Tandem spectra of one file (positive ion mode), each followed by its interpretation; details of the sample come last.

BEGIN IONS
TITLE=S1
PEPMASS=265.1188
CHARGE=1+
84.045 23 C4H6NO+
91.055 32 C7H7+
95.050 11 C6H7O+
95.086 16 C7H11+
103.055 14 C8H7+
115.054 14 C9H7+
117.070 44 C9H9+
121.101 11 C9H13+
130.050 57 C5H8NO3+
144.992 12
145.065 90 C10H9O+
155.061 13 C10H7N2+
156.057 25 C11H8O+•
173.060 100 C11H9O2+ loss of C2H8N2O2
190.063 28 C11H10O3+•
203.071 23 C12H11O3+ loss of CH6N2O
205.086 69 C12H13O3+ loss of CH4N2O
217.086 45
END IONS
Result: C13H17N2O4+; most likely C13H16N2O4 as [M+H]+. No structure assigned. Estimated probability 0.72. Observed at 3.5 min.

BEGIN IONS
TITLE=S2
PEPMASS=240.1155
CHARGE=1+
53.932 20
57.071 100 C4H9+
69.070 30 C5H9+
71.086 41 C5H11+
81.070 40 C6H9+
85.102 32 C6H13+
95.086 70 C7H11+
103.117 26
107.086 29 C8H11+
109.102 35 C8H13+
121.065 32 C8H9O+
135.934 21
183.174 38
195.114 22
END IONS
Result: Tentative composition C13H19ClNO+. Estimated probability 0.80. Observed at 5.3 min.

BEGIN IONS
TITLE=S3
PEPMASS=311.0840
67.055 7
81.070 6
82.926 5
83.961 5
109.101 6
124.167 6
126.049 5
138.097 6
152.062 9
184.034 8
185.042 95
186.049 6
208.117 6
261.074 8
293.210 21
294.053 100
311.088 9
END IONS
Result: By mass alone: 109.101 C8H13+, 81.070 C6H9+. No formula scored well. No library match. Observed at 6.2 min.

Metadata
Acquired on: Q Exactive Plus
This injection: run type: blank
Study: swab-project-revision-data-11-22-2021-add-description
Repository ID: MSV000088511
